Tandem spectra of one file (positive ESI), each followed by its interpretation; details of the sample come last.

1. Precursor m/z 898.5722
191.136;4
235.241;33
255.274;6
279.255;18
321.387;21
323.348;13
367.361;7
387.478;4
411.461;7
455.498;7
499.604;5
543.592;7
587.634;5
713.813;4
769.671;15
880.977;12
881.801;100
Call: Composition C44H84NO17+; not identified further. This scan alone may not settle the call. Some main peaks are unassigned, so the spectrum may be mixed. tR 14.5 min.

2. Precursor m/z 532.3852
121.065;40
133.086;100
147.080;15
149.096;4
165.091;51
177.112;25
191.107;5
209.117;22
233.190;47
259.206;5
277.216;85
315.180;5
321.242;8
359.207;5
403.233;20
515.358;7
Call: [M+NH4]+ of C28H50O8, probably CC(C)(C)CC(C)(C)c1ccc(OCCOCCOCCOCCOCCOCCOCCO)cc1. Likely class: Benzene and substituted derivatives. Confidence 0.74. tR 14.5 min.
Annotated peaks: 515.358 = C28H51O8+ (loss of NH3); 403.233 = C20H35O8+; 359.207 = C18H31O7+; 315.180 = C16H27O6+; 277.216 = C18H29O2+; 259.206 = C18H27O+; 233.190 = C16H25O+; 209.117 = C12H17O3+; 191.107 = C12H15O2+; 165.091 = C10H13O2+; 149.096 = C10H13O+; 147.080 = C10H11O+; 121.065 = C8H9O+
Structure candidates for C28H50O8 [M+NH4]+, most likely first: CC(C)(C)CC(C)(C)c1ccc(OCCOCCOCCOCCOCCOCCOCCO)cc1 74%; none of these 26%

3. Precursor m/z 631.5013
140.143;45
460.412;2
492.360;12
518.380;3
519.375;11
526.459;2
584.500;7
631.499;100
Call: [M+Na]+ of C36H68N2O5; a weak lead is C=C(CCCCCCCC(=O)OC1CC(C)(C)N(OCCCCCCCC)C(C)(C)C1)OOC1CC(C)(C)NC(C)(C)C1 or something close to it. Confidence 0.50. tR 14.5 min.
Annotated peaks: 631.499 = precursor; 519.375 = C28H52N2NaO5+; 518.380 = C29H53NNaO5+; 140.143 = C9H18N+

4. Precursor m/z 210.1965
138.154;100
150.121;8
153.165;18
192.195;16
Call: Composition C12H24N3+; not identified further. This scan alone may not settle the call. Some main peaks are unassigned, so the spectrum may be mixed. tR 14.6 min.

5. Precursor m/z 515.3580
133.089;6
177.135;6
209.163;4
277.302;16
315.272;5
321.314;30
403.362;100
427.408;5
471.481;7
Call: Composition C28H51O8+; not identified further. This scan alone may not settle the call. Some main peaks are unassigned, so the spectrum may be mixed. tR 14.6 min.

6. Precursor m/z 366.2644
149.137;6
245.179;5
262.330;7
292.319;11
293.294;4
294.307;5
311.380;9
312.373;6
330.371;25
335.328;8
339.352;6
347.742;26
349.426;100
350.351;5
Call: Ion formula probably C21H36NO4+. This scan alone may not settle the call. tR 14.7 min.

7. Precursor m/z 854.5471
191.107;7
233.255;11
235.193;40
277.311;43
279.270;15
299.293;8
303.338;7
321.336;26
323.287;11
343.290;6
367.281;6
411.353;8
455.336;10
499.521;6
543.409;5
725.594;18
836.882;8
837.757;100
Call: Composition C42H80NO16+; not identified further. This scan alone may not settle the call. Some main peaks are unassigned, so the spectrum may be mixed. tR 14.7 min.

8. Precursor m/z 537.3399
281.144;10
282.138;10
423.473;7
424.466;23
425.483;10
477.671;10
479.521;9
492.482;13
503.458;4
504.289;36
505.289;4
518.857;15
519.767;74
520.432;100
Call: Composition C28H50NaO8+; not identified further. Another ion of the same compound would help confirm this. tR 14.7 min.

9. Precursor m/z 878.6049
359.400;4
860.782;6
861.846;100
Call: Composition C42H88NO17+; not identified further. This scan alone may not settle the call. Some main peaks are unassigned, so the spectrum may be mixed. tR 14.8 min.

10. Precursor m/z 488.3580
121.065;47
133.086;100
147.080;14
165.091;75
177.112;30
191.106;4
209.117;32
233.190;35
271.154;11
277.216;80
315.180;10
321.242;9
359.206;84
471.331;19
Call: [M+NH4]+ of C26H46O7, probably CC(C)(C)CC(C)(C)c1ccc(OCCOCCOCCOCCOCCOCCO)cc1. Likely class: Benzene and substituted derivatives. Confidence 0.73. tR 14.8 min.
Annotated peaks: 471.331 = C26H47O7+ (loss of NH3); 359.206 = C18H31O7+; 315.180 = C16H27O6+; 271.154 = C14H23O5+; 233.190 = C16H25O+; 209.117 = C12H17O3+; 191.106 = C12H15O2+; 165.091 = C10H13O2+; 147.080 = C10H11O+; 121.065 = C8H9O+
Structure candidates for C26H46O7 [M+NH4]+, most likely first: CC(C)(C)CC(C)(C)c1ccc(OCCOCCOCCOCCOCCOCCO)cc1 73%; none of these 27%

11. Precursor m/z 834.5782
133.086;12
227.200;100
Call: [M+NH4]+ of C40H80O16; a weak lead is CCCCCCCCCCCC(=O)OCCOCCOCCOCCOCCOCCOCCOCCOCCOCCOCCOCCOCCOCCO or something close to it. Confidence 0.51. tR 14.8 min.
Annotated peaks: 227.200 = C14H27O2+; 133.086 = C6H13O3+
Structure candidates for C40H80O16 [M+NH4]+, most likely first: CCCCCCCCCCCC(=O)OCCOCCOCCOCCOCCOCCOCCOCCOCCOCCOCCOCCOCCOCCO 51%; none of these 49%

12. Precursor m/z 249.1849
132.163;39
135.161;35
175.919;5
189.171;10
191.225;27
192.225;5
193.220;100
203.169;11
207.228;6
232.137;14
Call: Composition C16H25O2+; not identified further. This scan alone may not settle the call. Some main peaks are unassigned, so the spectrum may be mixed. tR 14.8 min.

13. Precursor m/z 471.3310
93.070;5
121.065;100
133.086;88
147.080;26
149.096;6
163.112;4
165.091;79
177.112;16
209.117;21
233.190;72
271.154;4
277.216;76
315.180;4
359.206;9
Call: Tentatively CC(C)(C)CC(C)(C)c1ccc(OCCOCCOCCOCCOCCOCCO)cc1 (C26H46O7, [M+H]+). Likely class: Benzene and substituted derivatives. Confidence 0.67. tR 14.9 min.
Annotated peaks: 359.206 = C18H31O7+; 315.180 = C16H27O6+; 277.216 = C18H29O2+; 271.154 = C14H23O5+; 233.190 = C16H25O+; 209.117 = C12H17O3+; 165.091 = C10H13O2+; 163.112 = C11H15O+; 149.096 = C10H13O+; 147.080 = C10H11O+; 121.065 = C8H9O+; 93.070 = C7H9+
Structure candidates for C26H46O7 [M+H]+, most likely first: CC(C)(C)CC(C)(C)c1ccc(OCCOCCOCCOCCOCCOCCO)cc1 67%; none of these 33%

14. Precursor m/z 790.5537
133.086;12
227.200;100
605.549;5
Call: Ion formula probably C38H80NO15+. This scan alone may not settle the call. Confidence 0.57. tR 14.9 min.
Annotated peaks: 227.200 = C14H27O2+; 133.086 = C6H13O3+
Structure candidates for C38H76O15 [M+NH4]+, most likely first: CCCCCCCCCCCC(=O)OCCOCCOCCOCCOCCOCCOCCOCCOCCOCCOCCOCCOCCO 39%; none of these 61%

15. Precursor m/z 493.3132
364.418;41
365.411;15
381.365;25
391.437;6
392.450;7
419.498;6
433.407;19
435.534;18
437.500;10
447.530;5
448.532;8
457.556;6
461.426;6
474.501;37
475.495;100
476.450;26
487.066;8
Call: Composition C26H46NaO7+; not identified further. Another ion of the same compound would help confirm this. tR 15.0 min.

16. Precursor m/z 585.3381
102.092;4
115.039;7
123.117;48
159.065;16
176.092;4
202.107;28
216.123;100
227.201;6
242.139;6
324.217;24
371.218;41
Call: Ion formula probably C29H49N2O10+. Confidence 0.58. tR 15.0 min.
Annotated peaks: 371.218 = C18H31N2O6+; 324.217 = C18H30NO4+; 242.139 = C12H20NO4+; 227.201 = C14H27O2+; 216.123 = C10H18NO4+; 202.107 = C9H16NO4+; 176.092 = C7H14NO4+; 159.065 = C7H11O4+; 123.117 = C9H15+; 115.039 = C5H7O3+; 102.092 = C5H12NO+

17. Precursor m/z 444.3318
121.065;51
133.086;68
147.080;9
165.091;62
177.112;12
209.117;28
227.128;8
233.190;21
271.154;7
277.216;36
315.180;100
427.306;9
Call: [M+NH4]+ of C24H42O6, probably CC(C)(C)CC(C)(C)c1ccc(OCCOCCOCCOCCOCCO)cc1. Likely class: Benzene and substituted derivatives. Confidence 0.71. tR 15.1 min.
Annotated peaks: 427.306 = C24H43O6+ (loss of NH3); 315.180 = C16H27O6+; 271.154 = C14H23O5+; 233.190 = C16H25O+; 227.128 = C12H19O4+; 209.117 = C12H17O3+; 165.091 = C10H13O2+; 147.080 = C10H11O+; 121.065 = C8H9O+
Structure candidates for C24H42O6 [M+NH4]+, most likely first: CC(C)(C)CC(C)(C)c1ccc(OCCOCCOCCOCCOCCO)cc1 71%; CCCCCC(C)(C)c1ccc(OCCOCCOCCOCCOCCO)cc1 4%; none of these 25%

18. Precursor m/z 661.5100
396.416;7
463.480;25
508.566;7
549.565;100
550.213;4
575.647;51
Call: Reads as inorganic or metal-containing ion. Confidence 0.80. tR 15.1 min.

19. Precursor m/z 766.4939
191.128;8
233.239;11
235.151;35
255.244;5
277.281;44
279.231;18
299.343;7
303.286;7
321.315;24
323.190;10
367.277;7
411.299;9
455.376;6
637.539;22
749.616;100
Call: Composition C38H72NO14+; not identified further. This scan alone may not settle the call. Some main peaks are unassigned, so the spectrum may be mixed. tR 15.1 min.

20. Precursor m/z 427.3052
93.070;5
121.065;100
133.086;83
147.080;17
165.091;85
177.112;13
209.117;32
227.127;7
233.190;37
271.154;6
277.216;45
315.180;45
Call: Tentatively CC(C)(C)CC(C)(C)c1ccc(OCCOCCOCCOCCOCCO)cc1 (C24H42O6, [M+H]+). Likely class: Benzene and substituted derivatives. Confidence 0.69. tR 15.1 min.
Annotated peaks: 315.180 = C16H27O6+; 277.216 = C18H29O2+; 271.154 = C14H23O5+; 233.190 = C16H25O+; 227.127 = C12H19O4+; 209.117 = C12H17O3+; 165.091 = C10H13O2+; 147.080 = C10H11O+; 121.065 = C8H9O+; 93.070 = C7H9+
Structure candidates for C24H42O6 [M+H]+, most likely first: CC(C)(C)CC(C)(C)c1ccc(OCCOCCOCCOCCOCCO)cc1 69%; CCCCCC(C)(C)c1ccc(OCCOCCOCCOCCOCCO)cc1 4%; none of these 27%

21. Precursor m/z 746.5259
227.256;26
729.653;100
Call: Ion formula probably C36H76NO14+. This scan alone may not settle the call. Some main peaks are unassigned, so the spectrum may be mixed. tR 15.2 min.

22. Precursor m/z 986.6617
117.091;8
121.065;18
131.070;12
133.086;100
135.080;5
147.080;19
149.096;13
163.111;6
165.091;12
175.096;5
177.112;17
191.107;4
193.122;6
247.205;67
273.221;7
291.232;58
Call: Tentatively CCCCCCCCCc1ccc(OCCOCCOCCOCCOCCOCCOCCOCCOCCOCCOCCOCCOCCOCCOCCOCCOCCO)cc1 (C49H92O18, [M+NH4]+). Confidence 0.60. tR 15.2 min.
Annotated peaks: 291.232 = C19H31O2+; 273.221 = C19H29O+; 247.205 = C17H27O+; 193.122 = C12H17O2+; 191.107 = C12H15O2+; 177.112 = C8H17O4+; 175.096 = C8H15O4+; 165.091 = C10H13O2+; 163.111 = C11H15O+; 149.096 = C10H13O+; 147.080 = C10H11O+; 135.080 = C9H11O+; 133.086 = C6H13O3+; 131.070 = C6H11O3+; 121.065 = C8H9O+; 117.091 = C6H13O2+
Structure candidates for C49H92O18 [M+NH4]+, most likely first: CCCCCCCCCc1ccc(OCCOCCOCCOCCOCCOCCOCCOCCOCCOCCOCCOCCOCCOCCOCCOCCOCCO)cc1 60%; none of these 40%

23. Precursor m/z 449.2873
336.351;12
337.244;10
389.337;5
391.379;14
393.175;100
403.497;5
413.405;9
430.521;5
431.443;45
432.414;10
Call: Composition C24H42NaO6+; not identified further. Another ion of the same compound would help confirm this. tR 15.2 min.

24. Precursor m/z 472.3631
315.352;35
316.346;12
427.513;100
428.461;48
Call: Ion formula probably C26H50NO6+. This scan alone may not settle the call. Some main peaks are unassigned, so the spectrum may be mixed. tR 15.2 min.

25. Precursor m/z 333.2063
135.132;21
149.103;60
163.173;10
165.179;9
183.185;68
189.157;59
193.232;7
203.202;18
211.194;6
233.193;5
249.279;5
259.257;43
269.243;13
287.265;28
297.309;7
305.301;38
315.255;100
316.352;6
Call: Composition C20H29O4+; not identified further. This scan alone may not settle the call. Some main peaks are unassigned, so the spectrum may be mixed. tR 15.2 min.

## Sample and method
Source: Homo sapiens
Mass spectrometer: LTQ Orbitrap Velos
Time: 24 h
Material: primary human airway epithelial cells
Method: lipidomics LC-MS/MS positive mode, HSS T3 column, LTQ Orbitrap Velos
Treatment: icMERS-CoV infection
Project: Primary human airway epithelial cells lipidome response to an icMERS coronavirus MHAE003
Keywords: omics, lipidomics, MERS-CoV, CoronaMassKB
